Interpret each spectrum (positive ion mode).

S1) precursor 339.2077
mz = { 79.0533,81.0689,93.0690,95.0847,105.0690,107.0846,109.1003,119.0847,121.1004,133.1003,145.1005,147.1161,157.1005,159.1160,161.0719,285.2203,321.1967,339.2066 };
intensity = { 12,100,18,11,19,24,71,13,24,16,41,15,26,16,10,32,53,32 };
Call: Losses from the precursor: H2O to 321.1967. Fragments with one fitting formula: 119.0847 C9H11+, 109.1003 C8H13+, 107.0846 C8H11+, 105.0690 C8H9+, 95.0847 C7H11+, 93.0690 C7H9+, 81.0689 C6H9+, 79.0533 C6H7+. Tentative formulas, best first: C19H32O3P+ 0.32; C21H27N2O2+ 0.24; C20H32ClO2+ 0.20. Retention 759 s.

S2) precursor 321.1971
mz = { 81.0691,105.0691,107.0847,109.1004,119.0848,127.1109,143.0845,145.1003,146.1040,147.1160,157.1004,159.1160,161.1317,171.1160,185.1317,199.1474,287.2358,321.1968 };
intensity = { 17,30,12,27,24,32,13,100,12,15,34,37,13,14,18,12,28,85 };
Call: Fragments with one fitting formula: 161.1317 C12H17+, 119.0848 C9H11+, 109.1004 C8H13+, 107.0847 C8H11+, 105.0691 C8H9+, 81.0691 C6H9+. Tentative formulas, best first: C20H30ClO+ 0.29; C21H25N2O+ 0.23. Retention 762 s.

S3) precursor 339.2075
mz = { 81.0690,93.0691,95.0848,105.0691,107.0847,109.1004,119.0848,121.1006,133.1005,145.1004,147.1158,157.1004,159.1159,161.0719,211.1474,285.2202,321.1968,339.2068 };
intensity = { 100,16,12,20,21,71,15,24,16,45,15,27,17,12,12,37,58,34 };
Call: Losses from the precursor: H2O to 321.1968. Fragments with one fitting formula: 119.0848 C9H11+, 109.1004 C8H13+, 107.0847 C8H11+, 105.0691 C8H9+, 95.0848 C7H11+, 93.0691 C7H9+, 81.0690 C6H9+. Tentative formulas, best first: C19H32O3P+ 0.31; C21H27N2O2+ 0.29; C20H32ClO2+ 0.16. Retention 762 s.

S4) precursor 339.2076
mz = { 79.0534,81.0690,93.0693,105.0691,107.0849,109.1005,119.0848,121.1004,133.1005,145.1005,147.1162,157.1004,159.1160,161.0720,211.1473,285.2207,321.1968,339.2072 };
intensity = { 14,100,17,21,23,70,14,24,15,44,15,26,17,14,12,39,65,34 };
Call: Losses from the precursor: H2O to 321.1968. Fragments with one fitting formula: 119.0848 C9H11+, 109.1005 C8H13+, 107.0849 C8H11+, 105.0691 C8H9+, 93.0693 C7H9+, 81.0690 C6H9+, 79.0534 C6H7+. Tentative formulas, best first: C19H32O3P+ 0.31; C21H27N2O2+ 0.26; C20H32ClO2+ 0.16. Retention 764 s.

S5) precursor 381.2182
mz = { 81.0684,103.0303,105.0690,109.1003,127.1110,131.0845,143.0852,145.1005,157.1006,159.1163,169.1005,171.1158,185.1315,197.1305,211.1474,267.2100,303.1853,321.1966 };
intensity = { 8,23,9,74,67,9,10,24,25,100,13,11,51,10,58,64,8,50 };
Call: Losses from the precursor: C2H4O2 to 321.1966. Tentative formulas, best first: C21H34O4P+ 0.84. If right, neutral C21H33O4P, [M+H]+. If C21H34O4P+: peaks explained: 267.2100 C20H27+, 109.1003 C8H13+, 105.0690 C8H9+. Retention 764 s.

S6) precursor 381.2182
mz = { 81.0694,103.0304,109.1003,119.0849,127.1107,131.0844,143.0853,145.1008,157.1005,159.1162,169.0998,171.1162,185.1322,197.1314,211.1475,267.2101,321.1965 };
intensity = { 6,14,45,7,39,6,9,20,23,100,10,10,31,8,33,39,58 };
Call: Losses from the precursor: C2H4O2 to 321.1965. Fragments with one fitting formula: 119.0849 C9H11+, 109.1003 C8H13+, 81.0694 C6H9+. Tentative formulas, best first: C21H34O4P+ 0.39; C23H29N2O3+ 0.18. Retention 765 s.

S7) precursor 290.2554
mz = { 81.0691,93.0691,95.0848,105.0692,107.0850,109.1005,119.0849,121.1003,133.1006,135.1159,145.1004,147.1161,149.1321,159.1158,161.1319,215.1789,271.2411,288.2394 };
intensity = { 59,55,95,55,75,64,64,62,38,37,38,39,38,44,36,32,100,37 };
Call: Ion formula probably C20H33O+. The selected precursor is its M+1 isotope peak. Retention 767 s.

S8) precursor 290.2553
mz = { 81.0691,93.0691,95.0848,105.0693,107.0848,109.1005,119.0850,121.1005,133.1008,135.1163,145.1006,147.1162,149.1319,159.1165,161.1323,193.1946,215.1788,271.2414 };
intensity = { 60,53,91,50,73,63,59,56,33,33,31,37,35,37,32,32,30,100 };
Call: Ion formula probably C20H33O+. The selected precursor is its M+1 isotope peak. Retention 768 s.

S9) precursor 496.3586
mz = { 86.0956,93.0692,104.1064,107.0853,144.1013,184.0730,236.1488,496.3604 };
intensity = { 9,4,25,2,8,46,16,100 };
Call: Fragments with one fitting formula: 104.1064 C5H14NO+, 93.0692 C7H9+, 86.0956 C5H12N+. Retention 770 s.

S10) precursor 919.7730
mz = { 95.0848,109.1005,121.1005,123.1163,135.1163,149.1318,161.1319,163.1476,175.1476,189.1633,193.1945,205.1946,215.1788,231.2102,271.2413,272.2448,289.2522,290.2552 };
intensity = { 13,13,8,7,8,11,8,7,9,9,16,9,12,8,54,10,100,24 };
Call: Fragments with one fitting formula: 163.1476 C12H19+, 161.1319 C12H17+, 149.1318 C11H17+, 135.1163 C10H15+, 123.1163 C9H15+, 109.1005 C8H13+, 95.0848 C7H11+. Retention 771 s.

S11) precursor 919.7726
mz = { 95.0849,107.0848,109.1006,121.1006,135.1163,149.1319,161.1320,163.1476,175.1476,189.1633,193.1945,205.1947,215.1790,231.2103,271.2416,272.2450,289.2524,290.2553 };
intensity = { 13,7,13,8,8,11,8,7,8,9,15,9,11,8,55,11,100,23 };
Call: Fragments with one fitting formula: 163.1476 C12H19+, 161.1320 C12H17+, 149.1319 C11H17+, 135.1163 C10H15+, 109.1006 C8H13+, 107.0848 C8H11+, 95.0849 C7H11+. Retention 773 s.

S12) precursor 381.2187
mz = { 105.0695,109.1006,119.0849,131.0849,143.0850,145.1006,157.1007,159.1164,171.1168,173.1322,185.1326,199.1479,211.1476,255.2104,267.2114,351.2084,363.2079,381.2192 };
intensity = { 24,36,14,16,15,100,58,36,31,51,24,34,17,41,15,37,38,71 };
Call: Losses from the precursor: H2O to 363.2079, CH2O to 351.2084. Fragments with one fitting formula: 119.0849 C9H11+, 109.1006 C8H13+, 105.0695 C8H9+. Tentative formulas, best first: C21H34O4P+ 0.46; C20H33N2O3S+ 0.20. Retention 775 s.

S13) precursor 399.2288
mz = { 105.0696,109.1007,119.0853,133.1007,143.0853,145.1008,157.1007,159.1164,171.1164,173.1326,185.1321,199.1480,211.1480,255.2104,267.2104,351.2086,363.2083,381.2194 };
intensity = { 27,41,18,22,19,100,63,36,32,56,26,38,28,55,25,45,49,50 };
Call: Losses from the precursor: 2 H2O to 363.2083. Fragments with one fitting formula: 119.0853 C9H11+, 109.1007 C8H13+, 105.0696 C8H9+. Tentative formulas, best first: C21H36O5P+ 0.45; C20H35N2O4S+ 0.18. Retention 776 s.

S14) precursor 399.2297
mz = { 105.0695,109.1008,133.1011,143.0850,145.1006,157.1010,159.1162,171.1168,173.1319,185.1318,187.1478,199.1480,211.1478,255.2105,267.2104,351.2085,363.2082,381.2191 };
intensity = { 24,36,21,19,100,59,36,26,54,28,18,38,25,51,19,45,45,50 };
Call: Losses from the precursor: H2O to 381.2191, 2 H2O to 363.2082. Fragments with one fitting formula: 109.1008 C8H13+, 105.0695 C8H9+. Tentative formulas, best first: C28H31O2+ 0.48; C20H35N2O4S+ 0.32; C21H36O5P+ 0.15. Retention 778 s.

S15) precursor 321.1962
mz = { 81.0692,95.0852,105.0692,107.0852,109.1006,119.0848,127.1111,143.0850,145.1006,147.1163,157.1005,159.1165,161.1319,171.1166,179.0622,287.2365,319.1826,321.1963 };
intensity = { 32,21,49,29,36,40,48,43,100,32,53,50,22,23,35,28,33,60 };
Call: Fragments with one fitting formula: 161.1319 C12H17+, 119.0848 C9H11+, 109.1006 C8H13+, 107.0852 C8H11+, 105.0692 C8H9+, 95.0852 C7H11+, 81.0692 C6H9+. Tentative formulas, best first: C21H25N2O+ 0.23. Retention 784 s.

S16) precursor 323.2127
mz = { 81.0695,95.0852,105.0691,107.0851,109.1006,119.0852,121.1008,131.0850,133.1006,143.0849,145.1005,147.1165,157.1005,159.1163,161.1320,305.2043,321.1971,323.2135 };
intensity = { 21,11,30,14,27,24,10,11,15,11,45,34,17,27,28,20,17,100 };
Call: Fragments with one fitting formula: 161.1320 C12H17+, 119.0852 C9H11+, 109.1006 C8H13+, 107.0851 C8H11+, 105.0691 C8H9+, 95.0852 C7H11+, 81.0695 C6H9+. Tentative formulas, best first: C21H27N2O+ 0.19; C19H32O2P+ 0.18; C20H32ClO+ 0.11. Retention 785 s.

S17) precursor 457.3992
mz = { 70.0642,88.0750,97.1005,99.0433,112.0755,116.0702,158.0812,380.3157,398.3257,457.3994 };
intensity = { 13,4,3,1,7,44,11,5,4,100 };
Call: Losses from the precursor: C3H9N to 398.3257. Tentative formulas, best first: C26H53N2O4+ 0.77. If right, neutral C26H52N2O4, [M+H]+. If C26H53N2O4+: main product ions: 398.3257 C23H44NO4+, 380.3157 C23H42NO3+, 158.0812 C7H12NO3+, 116.0702 C5H10NO2+, 112.0755 C6H10NO+, 97.1005 C7H13+, 88.0750 C4H10NO+, 70.0642 C4H8N+. Retention 785 s.

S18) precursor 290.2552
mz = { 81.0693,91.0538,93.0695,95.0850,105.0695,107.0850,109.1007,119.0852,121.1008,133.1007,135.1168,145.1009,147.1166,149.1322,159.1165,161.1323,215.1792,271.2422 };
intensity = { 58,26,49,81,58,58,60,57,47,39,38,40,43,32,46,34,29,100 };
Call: Fragments with one fitting formula: 109.1007 C8H13+, 95.0850 C7H11+, 81.0693 C6H9+. Retention 786 s.

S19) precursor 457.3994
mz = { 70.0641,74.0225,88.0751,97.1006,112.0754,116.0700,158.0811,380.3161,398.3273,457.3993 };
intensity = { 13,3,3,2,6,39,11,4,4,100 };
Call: Fragments with one fitting formula: 158.0811 C7H12NO3+, 116.0700 C5H10NO2+, 112.0754 C6H10NO+, 97.1006 C7H13+, 88.0751 C4H10NO+, 70.0641 C4H8N+. Retention 787 s.

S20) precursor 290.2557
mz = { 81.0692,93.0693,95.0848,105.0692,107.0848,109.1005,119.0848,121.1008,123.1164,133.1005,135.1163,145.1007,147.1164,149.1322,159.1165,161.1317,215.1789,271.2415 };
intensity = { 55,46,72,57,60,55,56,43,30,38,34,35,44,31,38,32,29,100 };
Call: Fragments with one fitting formula: 123.1164 C9H15+, 109.1005 C8H13+, 95.0848 C7H11+, 81.0692 C6H9+. Retention 787 s.

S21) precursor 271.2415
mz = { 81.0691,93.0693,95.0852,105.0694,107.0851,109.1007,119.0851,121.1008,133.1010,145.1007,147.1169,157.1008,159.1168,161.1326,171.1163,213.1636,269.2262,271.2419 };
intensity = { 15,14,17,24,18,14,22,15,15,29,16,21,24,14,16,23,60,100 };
assignment = ["C6H9+","C7H9+","C7H11+","C8H9+","C8H11+","C8H13+","C9H11+","","","","","","","C12H17+","","C16H21+ (C4H10 lost)","","C20H31+ precursor"]
Call: Composition C20H31+; not identified further. Retention 789 s.

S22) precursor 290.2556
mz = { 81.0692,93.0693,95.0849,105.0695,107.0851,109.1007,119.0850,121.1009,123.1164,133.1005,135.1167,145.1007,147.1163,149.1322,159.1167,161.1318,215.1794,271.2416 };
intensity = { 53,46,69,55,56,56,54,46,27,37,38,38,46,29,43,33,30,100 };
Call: Fragments with one fitting formula: 123.1164 C9H15+, 109.1007 C8H13+, 95.0849 C7H11+, 81.0692 C6H9+. Retention 789 s.

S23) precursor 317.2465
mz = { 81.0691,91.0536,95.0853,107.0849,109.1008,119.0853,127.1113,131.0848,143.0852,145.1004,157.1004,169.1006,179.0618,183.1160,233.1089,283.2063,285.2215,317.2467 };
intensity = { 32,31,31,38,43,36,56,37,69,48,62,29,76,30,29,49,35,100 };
assignment = ["C6H9+","C7H7+","C7H11+","C8H11+","C8H13+","C9H11+","","","","","","","","","","C20H27O+ (CH6O lost)","C20H29O+ (CH4O lost)","C21H33O2+ precursor"]
Call: Composition C21H33O2+; not identified further. Retention 789 s.

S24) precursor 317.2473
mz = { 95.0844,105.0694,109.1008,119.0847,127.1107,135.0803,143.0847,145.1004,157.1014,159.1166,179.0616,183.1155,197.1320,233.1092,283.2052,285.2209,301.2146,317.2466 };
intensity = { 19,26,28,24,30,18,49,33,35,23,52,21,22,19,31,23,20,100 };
assignment = ["C7H11+","C8H9+","C8H13+","C9H11+","","C9H11O+","","","","","","","","","C20H27O+ (CH6O lost)","C20H29O+ (CH4O lost)","C20H29O2+ (CH4 lost)","C21H33O2+ precursor"]
Call: Composition C21H33O2+; not identified further. Retention 792 s.

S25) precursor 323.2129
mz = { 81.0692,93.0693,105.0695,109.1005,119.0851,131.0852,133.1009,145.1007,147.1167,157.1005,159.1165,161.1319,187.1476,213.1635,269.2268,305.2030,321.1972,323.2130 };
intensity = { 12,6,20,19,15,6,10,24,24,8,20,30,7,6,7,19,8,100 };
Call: Losses from the precursor: H2O to 305.2030. Fragments with one fitting formula: 161.1319 C12H17+, 119.0851 C9H11+, 109.1005 C8H13+, 105.0695 C8H9+, 93.0693 C7H9+, 81.0692 C6H9+. Tentative formulas, best first: C19H32O2P+ 0.48; C21H27N2O+ 0.17; C20H32ClO+ 0.16. Retention 801 s.

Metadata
Species: Dictyota pinnatifida
Mass spectrometer: impact II
Preparation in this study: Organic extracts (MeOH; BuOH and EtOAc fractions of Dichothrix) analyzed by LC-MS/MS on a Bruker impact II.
Title: Sea Urchin Feeding studies
